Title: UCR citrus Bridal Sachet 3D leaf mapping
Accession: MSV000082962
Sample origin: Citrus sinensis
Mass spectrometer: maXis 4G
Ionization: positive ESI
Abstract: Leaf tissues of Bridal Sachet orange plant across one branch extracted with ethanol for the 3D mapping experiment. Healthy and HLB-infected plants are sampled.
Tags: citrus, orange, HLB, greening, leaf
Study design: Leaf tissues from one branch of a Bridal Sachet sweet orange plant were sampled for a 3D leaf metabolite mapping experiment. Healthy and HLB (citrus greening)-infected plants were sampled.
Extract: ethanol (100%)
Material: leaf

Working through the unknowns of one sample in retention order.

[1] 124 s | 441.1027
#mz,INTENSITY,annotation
93.072,0.10,
109.099,0.13,
137.077,0.07,
152.072,0.19,
154.128,0.07,
155.137,0.07,
167.056,0.07,
169.103,0.08,
176.078,0.10,
177.052,0.14,C10H9O3+
191.024,0.09,
193.049,1.00,C10H9O4+
194.031,0.06,
195.058,0.12,
203.083,0.08,C16H11+
207.089,0.09,
208.033,0.09,
289.053,0.14,C11H13O9+
398.181,0.07,
421.139,0.08,
433.076,0.07,
441.105,0.15,precursor
ID: Tentative composition C19H21O12+. This scan alone may not settle the call.

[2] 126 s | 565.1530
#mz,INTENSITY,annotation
177.054,0.05,C10H9O3+
207.065,0.05,C11H11O4+
283.060,0.28,C16H11O5+
284.065,0.10,
291.034,0.06,C10H11O10+
295.060,0.06,C17H11O5+
297.068,0.05,
309.079,0.06,C11H17O10+
313.068,0.65,C17H13O6+
314.074,0.10,
323.091,0.07,C19H15O5+
337.068,0.21,C19H13O6+
349.067,0.05,
367.081,0.09,C20H15O7+
379.081,0.08,
397.090,0.17,C21H17O8+
398.089,0.04,
415.102,0.21,C21H19O9+
416.099,0.06,
433.110,1.00,C21H21O10+
434.115,0.16,
565.154,0.98,precursor
ID: Tentatively O=c1cc(-c2ccc(O)cc2)oc2c(C3OC(CO)C(O)C(O)C3OC3OC(CO)C(O)C3O)c(O)cc(O)c12 or a related isomer (C26H28O14, [M+H]+). Likely class: Flavonoids.
Candidates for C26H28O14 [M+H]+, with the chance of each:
  10% Isovitexin 2''-O-arabinoside, O=c1cc(-c2ccc(O)cc2)oc2cc(O)c(C3OC(CO)C(O)C(O)C3OC3OCC(O)C(O)C3O)c(O)c12
  6% O=c1cc(-c2ccc(O)cc2)oc2c(C3OC(CO)C(O)C(O)C3OC3OCC(O)C(O)C3O)c(O)cc(O)c12
  4% O=c1cc(-c2ccc(O)cc2)oc2c(C3OC(CO)C(O)C(O)C3OC3OC(CO)C(O)C3O)c(O)cc(O)c12
  80% other

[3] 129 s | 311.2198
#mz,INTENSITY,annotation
121.100,0.09,
145.114,0.08,
150.064,0.05,
167.103,1.00,C8H16NaO2+
201.006,0.07,
241.091,0.08,
246.083,0.11,
ID: Tentative composition C16H32NaO4+. This scan alone may not settle the call.

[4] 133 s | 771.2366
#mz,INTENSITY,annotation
207.066,0.11,C11H11O4+
301.074,0.11,C9H17O11+
313.070,0.74,C17H13O6+
314.072,0.18,
328.053,0.11,
338.077,0.08,
339.081,0.13,
343.084,1.00,C11H19O12+
344.089,0.25,
367.078,0.32,C20H15O7+
379.076,0.13,
391.086,0.10,C15H19O12+
397.093,0.19,
409.090,0.22,C22H17O8+
427.101,0.31,C22H19O9+
428.106,0.10,
445.104,0.32,C11H25O18+
463.129,0.12,C15H27O16+
505.139,0.10,C17H29O17+
607.168,0.25,
753.218,0.17,C34H41O19+ (H2O lost)
771.227,0.44,precursor
ID: Likely formula C34H42O20 ([M+H]+, ion C34H43O20+). This scan alone may not settle the call.
Candidates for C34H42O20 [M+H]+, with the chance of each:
  19% 7-O-[alpha-rhamnosyl-(1->2)-glucosyl]isoscoparin, COc1cc(-c2cc(=O)c3c(O)c(C4OC(CO)C(O)C(O)C4O)c(OC4OC(CO)C(O)C(O)C4OC4OC(C)C(O)C(O)C4O)cc3o2)ccc1O
  81% other

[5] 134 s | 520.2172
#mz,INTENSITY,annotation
120.090,0.04,
121.064,0.14,C8H9O+
133.085,0.07,C6H13O3+
147.046,0.11,
147.110,0.04,
149.023,0.04,C8H5O3+
152.104,0.10,
158.103,0.03,
175.040,0.28,
176.037,0.05,
193.053,0.05,
207.063,0.55,C11H11O4+
208.071,0.07,
214.085,0.03,C13H12NO2+
280.938,0.03,
347.077,0.04,C17H15O8+
351.080,0.04,
351.112,0.04,
369.119,0.11,
401.118,0.04,
507.864,0.04,
520.217,1.00,precursor
ID: Likely formula C26H33NO10 ([M+H]+, ion C26H34NO10+). Likely class: Cinnamic acids and derivatives. This scan alone may not settle the call.
Candidates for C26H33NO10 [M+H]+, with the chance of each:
  19% CNCCc1ccc(OC2OC(COC(=O)C=Cc3cc(OC)c(O)c(OC)c3)C(O)C(O)C2O)cc1 (in silico)
  81% other

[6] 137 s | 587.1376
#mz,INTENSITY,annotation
133.049,0.11,C5H9O4+
191.088,0.07,
201.077,0.11,
207.067,0.11,
234.029,0.08,
307.067,0.07,C11H15O10+
313.081,0.25,C19H14NaO3+
314.071,0.07,
335.058,0.07,
373.059,0.07,
388.038,0.09,
409.038,0.08,
433.157,0.09,
441.062,0.07,
455.096,0.09,
565.154,0.11,
575.868,0.11,
583.611,0.09,
584.116,0.15,
584.616,0.07,
585.117,0.21,
587.135,1.00,precursor
ID: Tentative composition C26H28NaO14+.

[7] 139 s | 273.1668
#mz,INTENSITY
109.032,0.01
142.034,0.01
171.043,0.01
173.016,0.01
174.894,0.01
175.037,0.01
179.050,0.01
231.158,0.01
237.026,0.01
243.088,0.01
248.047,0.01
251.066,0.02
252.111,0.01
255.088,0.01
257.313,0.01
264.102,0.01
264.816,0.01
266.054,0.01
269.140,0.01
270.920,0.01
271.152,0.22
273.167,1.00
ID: Tentative composition C12H26NaO5+. This ion alone may not settle the call.

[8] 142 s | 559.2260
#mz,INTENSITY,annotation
119.049,0.11,C8H7O+
145.027,0.08,C9H5O2+
148.074,0.06,C9H10NO+
160.074,0.32,C10H10NO+
161.081,0.04,C7H13O4+
170.055,0.03,
175.039,0.15,C10H7O3+
176.043,0.03,
177.054,0.08,C10H9O3+
191.120,0.11,
192.120,0.04,
205.082,0.03,C7H13N2O5+
207.065,0.63,C11H11O4+
208.066,0.02,
225.075,0.05,C11H13O5+
237.071,0.03,
306.111,0.03,C19H16NO3+
324.127,0.04,C12H22NO9+
325.130,0.03,
353.171,0.03,
366.137,0.07,C14H24NO10+
559.228,1.00,precursor
ID: Likely formula C28H34N2O10 ([M+H]+, ion C28H35N2O10+).
Candidates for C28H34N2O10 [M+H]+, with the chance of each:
  16% CNCCc1c[nH]c2ccc(OC3OC(COC(=O)C=Cc4cc(OC)c(O)c(OC)c4)C(O)C(O)C3O)cc12 (in silico)
  84% other

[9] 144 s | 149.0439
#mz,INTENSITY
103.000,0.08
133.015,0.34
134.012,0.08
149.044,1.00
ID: Tentative composition C5H9O5+. This scan alone may not settle the call.

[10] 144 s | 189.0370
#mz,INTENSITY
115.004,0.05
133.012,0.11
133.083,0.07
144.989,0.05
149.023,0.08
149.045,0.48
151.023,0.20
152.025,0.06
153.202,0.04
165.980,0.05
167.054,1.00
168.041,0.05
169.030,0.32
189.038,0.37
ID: Reads as siloxane background ion.

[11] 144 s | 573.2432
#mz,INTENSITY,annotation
119.060,0.01,C7H7N2+
131.055,0.01,
132.080,0.01,C9H10N+
147.044,0.03,C9H7O2+
160.073,0.06,
161.079,0.01,
167.069,0.02,C9H11O3+
173.062,0.02,
175.040,0.07,
175.078,0.01,
205.084,0.01,C12H13O3+
205.128,0.01,
207.065,0.11,C11H11O4+
208.071,0.02,
219.060,0.02,C7H11N2O6+
233.085,0.01,
324.125,0.01,
325.131,0.01,
352.108,0.01,
366.138,0.05,C14H24NO10+
367.132,0.01,C13H23N2O10+
573.244,1.00,precursor
ID: Likely formula C29H36N2O10 ([M+H]+, ion C29H37N2O10+).

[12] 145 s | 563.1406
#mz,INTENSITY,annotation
89.061,0.03,
99.008,0.03,
117.033,0.11,C8H5O+
145.028,0.22,C9H5O2+
147.043,0.06,C9H7O2+
148.043,0.03,
162.035,0.04,
175.040,0.03,
177.054,1.00,C10H9O3+
178.056,0.14,
182.070,0.03,
202.063,0.03,
207.062,0.09,
267.181,0.03,
283.092,0.04,
313.076,0.03,
386.336,0.03,
433.105,0.04,
445.115,0.03,
518.698,0.03,
560.231,0.04,
561.233,0.04,
ID: Tentative composition C26H27O14+. This scan alone may not settle the call.

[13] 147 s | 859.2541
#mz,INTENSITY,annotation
85.028,0.05,C4H5O2+
127.038,0.13,C6H7O3+
145.045,0.09,
153.015,0.14,
177.054,0.12,C10H9O3+
195.030,0.14,
231.050,0.07,C9H11O7+
249.060,0.07,C9H13O8+
281.068,0.08,
303.085,1.00,C16H15O6+
304.091,0.15,
345.095,0.17,C18H17O7+
369.099,0.06,
431.134,0.12,
447.123,0.06,
449.142,0.10,C22H25O10+
465.142,0.12,
489.139,0.05,
533.128,0.10,
551.137,0.30,C25H27O14+
552.154,0.08,
575.144,0.09,C20H31O19+
ID: Likely formula C37H46O23 ([M+H]+, ion C37H47O23+). Likely class: Flavonoids.

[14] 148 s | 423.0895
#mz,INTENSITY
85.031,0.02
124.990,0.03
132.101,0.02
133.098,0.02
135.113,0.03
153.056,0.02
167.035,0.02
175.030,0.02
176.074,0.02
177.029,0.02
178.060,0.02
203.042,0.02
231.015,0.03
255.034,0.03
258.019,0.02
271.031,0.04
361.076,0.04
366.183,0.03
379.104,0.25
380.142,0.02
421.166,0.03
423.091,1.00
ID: Tentative composition C17H20NaO11+. This scan alone may not settle the call.

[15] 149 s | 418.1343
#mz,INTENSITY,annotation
85.027,0.44,C4H5O2+
97.032,0.17,
105.018,0.14,C3H5O4+
127.036,0.49,
133.077,0.10,
135.115,0.11,C10H15+
137.019,0.11,
145.049,1.00,C6H9O4+
147.062,0.10,
152.119,0.11,
153.058,0.35,
155.036,0.11,
159.025,0.26,
165.066,0.09,
177.031,0.11,
182.071,0.11,
219.069,0.19,
231.041,0.18,
231.065,0.14,
249.061,0.38,C9H13O8+
269.034,0.14,
389.101,0.09,
ID: Tentative composition C17H24NO11+. This scan alone may not settle the call.
